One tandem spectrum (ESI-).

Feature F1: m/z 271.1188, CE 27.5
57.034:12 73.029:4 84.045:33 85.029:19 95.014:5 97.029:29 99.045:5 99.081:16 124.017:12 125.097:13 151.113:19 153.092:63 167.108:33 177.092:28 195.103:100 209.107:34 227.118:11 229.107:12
Fragments with one fitting formula: 151.113 C10H15O-, 125.097 C8H13O-, 99.081 C6H11O-, 97.029 C5H5O2-, 85.029 C4H5O2-, 84.045 C4H6NO-, 57.034 C3H5O-.

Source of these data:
Source given for the study: Selaginella moellendorffii
Instrument: Q Exactive
Project: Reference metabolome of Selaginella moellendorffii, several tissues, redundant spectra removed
